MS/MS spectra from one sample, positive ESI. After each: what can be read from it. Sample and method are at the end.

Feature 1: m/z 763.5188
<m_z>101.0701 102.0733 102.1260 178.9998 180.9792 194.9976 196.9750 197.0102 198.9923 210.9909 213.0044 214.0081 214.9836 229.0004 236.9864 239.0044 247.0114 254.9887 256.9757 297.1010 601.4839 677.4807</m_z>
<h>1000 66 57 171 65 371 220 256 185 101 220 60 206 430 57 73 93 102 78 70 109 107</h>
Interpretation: Fragments with one fitting formula: 102.1260 C6H16N+, 101.0701 C4H9N2O+. Elutes at 9.5 min.

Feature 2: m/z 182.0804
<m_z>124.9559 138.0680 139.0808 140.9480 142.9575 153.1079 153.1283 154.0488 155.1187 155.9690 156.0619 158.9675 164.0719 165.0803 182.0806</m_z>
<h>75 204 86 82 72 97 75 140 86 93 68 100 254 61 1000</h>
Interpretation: Best ion formula, uncertain: C9H12NO3+. This scan alone may not settle the call. Elutes at 12.1 min.

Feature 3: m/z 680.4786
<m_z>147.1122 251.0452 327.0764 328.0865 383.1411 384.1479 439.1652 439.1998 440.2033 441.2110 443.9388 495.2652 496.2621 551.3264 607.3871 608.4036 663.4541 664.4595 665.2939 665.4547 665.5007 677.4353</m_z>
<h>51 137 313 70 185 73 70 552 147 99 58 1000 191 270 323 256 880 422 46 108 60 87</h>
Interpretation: [M+NH4]+ of C42H63O4P, probably Tris(2,4-di-tert-butylphenyl)phosphate, CC(C)(C)c1ccc(OP(=O)(Oc2ccc(C(C)(C)C)cc2C(C)(C)C)Oc2ccc(C(C)(C)C)cc2C(C)(C)C)c(C(C)(C)C)c1. Estimated probability 0.79. Elutes at 9.5 min.
Possible structures for C42H63O4P [M+NH4]+ (probability): Tris(2,4-di-tert-butylphenyl)phosphate, CC(C)(C)c1ccc(OP(=O)(Oc2ccc(C(C)(C)C)cc2C(C)(C)C)Oc2ccc(C(C)(C)C)cc2C(C)(C)C)c(C(C)(C)C)c1 (0.79); not listed (0.21)
Peak formulas, by exact mass: m/z 663.4541 C42H64O4P+; m/z 607.3871 C38H56O4P+; m/z 551.3264 C34H48O4P+; m/z 496.2621 C29H39NO4P+; m/z 495.2652 C30H40O4P+; m/z 439.1998 C26H32O4P+; m/z 383.1411 C22H24O4P+

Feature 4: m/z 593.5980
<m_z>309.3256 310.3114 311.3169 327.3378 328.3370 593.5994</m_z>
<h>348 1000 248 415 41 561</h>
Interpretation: [M+H]+ of C38H76N2O2; probably CCCCCCCCCCCCCCCCCC(=O)NCCNC(=O)CCCCCCCCCCCCCCCCC or a near isomer. Estimated probability 0.74. Elutes at 9.8 min.
Possible structures for C38H76N2O2 [M+H]+ (probability): CCCCCCCCCCCCCCCCCC(=O)NCCNC(=O)CCCCCCCCCCCCCCCCC (0.74); not listed (0.26)
Peak formulas, by exact mass: m/z 593.5994 C38H77N2O2+ (precursor); m/z 327.3378 C20H43N2O+; m/z 310.3114 C20H40NO+; m/z 309.3256 C20H41N2+

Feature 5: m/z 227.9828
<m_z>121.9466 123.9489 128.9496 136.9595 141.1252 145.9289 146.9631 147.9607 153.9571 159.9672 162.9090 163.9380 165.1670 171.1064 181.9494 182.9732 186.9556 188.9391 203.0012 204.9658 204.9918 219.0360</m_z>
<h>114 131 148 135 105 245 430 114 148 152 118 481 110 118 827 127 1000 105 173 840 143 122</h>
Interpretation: Likely inorganic or metal-containing ion. This scan alone may not settle the call. Estimated probability 0.78. Elutes at 12.9 min.

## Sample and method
Acquired on: maXis 4G
Run type: blank
Data set: AMG Bloom Attack
Tags: bacteria, cultures, bloom
